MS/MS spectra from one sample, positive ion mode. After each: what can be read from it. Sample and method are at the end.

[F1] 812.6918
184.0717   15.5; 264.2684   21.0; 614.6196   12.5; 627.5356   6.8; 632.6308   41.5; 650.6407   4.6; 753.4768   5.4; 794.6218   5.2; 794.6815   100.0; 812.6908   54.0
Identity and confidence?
Losses from the precursor: H2O to 794.6815, C6H12O6 to 632.6308. tR 494 s.

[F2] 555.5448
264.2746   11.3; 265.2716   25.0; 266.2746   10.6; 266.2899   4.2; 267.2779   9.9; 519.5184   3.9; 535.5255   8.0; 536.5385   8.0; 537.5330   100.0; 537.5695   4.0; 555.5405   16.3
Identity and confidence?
Ranked ion formulas (unconfirmed): C34H71N2O3+ (score 0.75, explains 27%). If right, neutral C34H70N2O3, [M+H]+. tR 429 s.

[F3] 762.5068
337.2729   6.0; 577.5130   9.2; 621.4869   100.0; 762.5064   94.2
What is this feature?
Best ion formula, uncertain: C43H73NO8P+. tR 336 s.

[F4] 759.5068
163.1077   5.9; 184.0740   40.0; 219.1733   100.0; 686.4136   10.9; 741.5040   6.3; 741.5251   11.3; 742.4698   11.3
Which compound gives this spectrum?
Fragments with one fitting formula: 163.1077 C6H15N2O3+. Ranked ion formulas (unconfirmed): C37H75O15+ (score 0.17, explains 81%). tR 269 s.

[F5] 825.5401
184.0733   1.7 [C5H15NO4P+]; 367.1985   1.1; 385.2742   1.1; 419.2606   2.2; 478.3275   14.5 [C24H49NO6P+]; 514.2974   2.2; 527.3003   1.7; 550.3290   10.4 [C30H49NO6P+]; 551.3247   1.3; 623.5094   4.0; 661.4283   1.1; 697.4179   3.4 [C36H62N2O9P+]; 697.4556   2.3; 697.9222   1.6; 785.4357   1.4; 806.5568   5.2; 807.5632   1.2; 825.5412   100.0 [C44H78N2O10P+ precursor]
Best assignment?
Best ion formula, uncertain: C44H78N2O10P+. This ion alone may not settle the call. tR 367 s.

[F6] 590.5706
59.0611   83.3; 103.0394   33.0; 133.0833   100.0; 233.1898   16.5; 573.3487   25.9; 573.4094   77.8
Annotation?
Fragments with one fitting formula: 103.0394 C4H7O3+, 59.0611 C2H7N2+. tR 485 s.

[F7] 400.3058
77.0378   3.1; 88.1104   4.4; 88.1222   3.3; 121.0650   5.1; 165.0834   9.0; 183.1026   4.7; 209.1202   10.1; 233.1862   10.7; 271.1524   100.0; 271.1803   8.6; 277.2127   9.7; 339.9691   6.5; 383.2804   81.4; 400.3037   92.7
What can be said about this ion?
Best ion formula, uncertain: C22H42NO5+. This scan alone may not settle the call. tR 472 s.

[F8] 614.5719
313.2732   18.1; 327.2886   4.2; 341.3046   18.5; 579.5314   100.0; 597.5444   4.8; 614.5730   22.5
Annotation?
Ion formula C37H76NO5+; adduct and structure open. tR 504 s.

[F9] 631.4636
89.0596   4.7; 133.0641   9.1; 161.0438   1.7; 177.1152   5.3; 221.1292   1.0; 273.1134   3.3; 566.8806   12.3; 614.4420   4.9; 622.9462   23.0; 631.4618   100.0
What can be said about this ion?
Losses from the precursor: NH3 to 614.4420. Fragments with one fitting formula: 89.0596 C4H9O2+. Often a marker: 89.0596 (polyethylene glycol unit); isomers are possible. tR 263 s.

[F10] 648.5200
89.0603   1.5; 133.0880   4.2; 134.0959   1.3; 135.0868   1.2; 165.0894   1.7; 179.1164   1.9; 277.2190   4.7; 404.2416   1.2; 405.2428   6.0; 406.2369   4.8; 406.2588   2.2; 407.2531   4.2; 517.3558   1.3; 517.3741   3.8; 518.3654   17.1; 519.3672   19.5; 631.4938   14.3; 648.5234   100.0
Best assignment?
Losses from the precursor: NH3 to 631.4938. Fragments with one fitting formula: 134.0959 C9H12N+, 89.0603 C4H9O2+. tR 210 s.

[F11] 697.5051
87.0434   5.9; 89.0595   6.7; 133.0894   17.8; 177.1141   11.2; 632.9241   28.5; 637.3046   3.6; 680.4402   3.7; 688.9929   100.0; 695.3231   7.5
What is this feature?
Fragments with one fitting formula: 89.0595 C4H9O2+, 87.0434 C4H7O2+. tR 253 s.

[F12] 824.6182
184.0735   46.6 [C5H15NO4P+]; 185.0763   7.6; 186.0786   3.9; 385.2698   3.9; 526.2974   6.5; 766.5720   100.0 [C44H81NO7P+]
Best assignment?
Best ion formula, uncertain: C47H87NO8P+. tR 393 s.

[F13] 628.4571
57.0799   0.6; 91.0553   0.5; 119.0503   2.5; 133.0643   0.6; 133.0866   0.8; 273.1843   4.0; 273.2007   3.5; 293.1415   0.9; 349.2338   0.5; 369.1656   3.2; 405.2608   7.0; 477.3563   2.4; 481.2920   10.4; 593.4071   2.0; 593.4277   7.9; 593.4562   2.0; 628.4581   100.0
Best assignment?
Fragments with one fitting formula: 133.0866 C6H13O3+, 91.0553 C7H7+. tR 281 s.

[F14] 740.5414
88.1126   52.9; 117.0900   11.9; 133.0869   6.3; 165.0954   7.1; 177.1144   7.3; 184.0718   23.7; 277.2176   13.7 [C18H29O2+]; 550.4767   19.3; 550.5074   6.4; 551.5065   100.0 [C35H67O4+]; 599.4983   33.6; 723.5042   55.4; 738.1540   7.5
Which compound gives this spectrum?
Best ion formula, uncertain: C38H79NO10P+. tR 308 s.

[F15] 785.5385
124.9999   3.7; 184.0735   100.0 [C5H15NO4P+]; 185.0764   16.6
Identity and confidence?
Best ion formula, uncertain: C42H78N2O9P+. tR 387 s.

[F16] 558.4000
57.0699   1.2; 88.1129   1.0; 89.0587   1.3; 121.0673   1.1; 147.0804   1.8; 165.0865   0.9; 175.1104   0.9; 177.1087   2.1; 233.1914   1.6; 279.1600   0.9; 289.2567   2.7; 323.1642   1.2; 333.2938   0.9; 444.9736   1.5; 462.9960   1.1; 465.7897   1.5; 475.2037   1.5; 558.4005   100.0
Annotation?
Fragments with one fitting formula: 88.1129 C5H14N+, 57.0699 C4H9+. tR 289 s.

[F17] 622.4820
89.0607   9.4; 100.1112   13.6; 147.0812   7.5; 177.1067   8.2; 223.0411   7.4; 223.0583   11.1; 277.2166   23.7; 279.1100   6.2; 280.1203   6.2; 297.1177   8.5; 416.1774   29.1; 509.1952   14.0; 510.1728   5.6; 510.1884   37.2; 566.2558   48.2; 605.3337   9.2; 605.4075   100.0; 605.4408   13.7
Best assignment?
Fragments with one fitting formula: 100.1112 C6H14N+, 89.0607 C4H9O2+. tR 313 s.

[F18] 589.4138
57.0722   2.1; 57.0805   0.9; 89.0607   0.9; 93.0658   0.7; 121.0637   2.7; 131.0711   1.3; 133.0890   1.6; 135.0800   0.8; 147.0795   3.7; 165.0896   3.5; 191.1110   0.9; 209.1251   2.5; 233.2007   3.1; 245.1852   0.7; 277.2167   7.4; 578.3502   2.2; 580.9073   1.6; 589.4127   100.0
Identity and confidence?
Fragments with one fitting formula: 131.0711 C6H11O3+, 89.0607 C4H9O2+. tR 212 s.

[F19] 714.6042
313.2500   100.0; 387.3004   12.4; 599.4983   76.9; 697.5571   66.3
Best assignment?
Best ion formula, uncertain: C45H80NO5+. This scan alone may not settle the call. tR 492 s.

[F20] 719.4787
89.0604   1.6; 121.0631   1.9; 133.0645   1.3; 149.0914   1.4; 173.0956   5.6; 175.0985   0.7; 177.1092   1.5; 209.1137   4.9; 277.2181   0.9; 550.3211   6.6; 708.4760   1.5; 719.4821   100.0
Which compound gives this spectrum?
Fragments with one fitting formula: 149.0914 C5H13N2O3+, 89.0604 C4H9O2+. Often a marker: 89.0604 (polyethylene glycol unit); isomers are possible. tR 261 s.

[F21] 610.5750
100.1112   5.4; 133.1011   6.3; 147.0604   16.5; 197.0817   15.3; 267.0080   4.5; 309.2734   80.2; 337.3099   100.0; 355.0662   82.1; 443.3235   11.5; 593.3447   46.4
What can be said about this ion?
Fragments with one fitting formula: 133.1011 C10H13+, 100.1112 C6H14N+. tR 568 s.

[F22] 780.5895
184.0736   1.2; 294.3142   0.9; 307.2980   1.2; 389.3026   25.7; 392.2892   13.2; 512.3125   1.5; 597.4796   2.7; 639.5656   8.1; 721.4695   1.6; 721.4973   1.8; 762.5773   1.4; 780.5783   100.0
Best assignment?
Ion formula C45H83NO7P+; adduct and structure open. tR 461 s.

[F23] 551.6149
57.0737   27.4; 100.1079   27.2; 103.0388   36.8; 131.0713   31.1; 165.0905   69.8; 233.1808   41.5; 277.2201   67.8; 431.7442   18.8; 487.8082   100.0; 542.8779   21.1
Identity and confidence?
Fragments with one fitting formula: 131.0713 C6H11O3+, 103.0388 C4H7O3+. tR 220 s.

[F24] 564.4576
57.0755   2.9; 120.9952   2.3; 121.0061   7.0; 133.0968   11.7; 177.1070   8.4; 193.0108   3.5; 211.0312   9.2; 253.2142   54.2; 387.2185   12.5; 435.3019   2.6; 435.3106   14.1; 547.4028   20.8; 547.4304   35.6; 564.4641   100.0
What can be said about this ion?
Losses from the precursor: NH3 to 547.4304. Fragments with one fitting formula: 133.0968 C5H13N2O2+. tR 348 s.

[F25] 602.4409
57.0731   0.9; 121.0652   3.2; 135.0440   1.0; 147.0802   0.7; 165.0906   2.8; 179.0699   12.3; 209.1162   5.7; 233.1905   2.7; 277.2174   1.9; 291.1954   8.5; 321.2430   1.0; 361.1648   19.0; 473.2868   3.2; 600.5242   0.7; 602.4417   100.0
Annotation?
Ranked ion formulas (unconfirmed): C36H60NO6+ (score 0.70, explains 87%). Assuming C36H60NO6+: assigned ions: 361.1648 C20H25O6+, 321.2430 C20H33O3+, 291.1954 C18H27O3+, 277.2174 C18H29O2+, 233.1905 C16H25O+, 209.1162 C12H17O3+, 179.0699 C10H11O3+, 165.0906 C10H13O2+, 135.0440 C8H7O2+, 121.0652 C8H9O+. tR 291 s.

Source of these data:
Species: Rattus norvegicus
This injection: method: positive mode; treatment: 10 minutes exercise; material: isolated skeletal muscle mitochondria (gastrocnemius); strain: high capacity runner (HCR)
Title: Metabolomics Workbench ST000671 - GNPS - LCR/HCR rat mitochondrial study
Tags: Metabolomics Workbench, ST000671, MS analysis
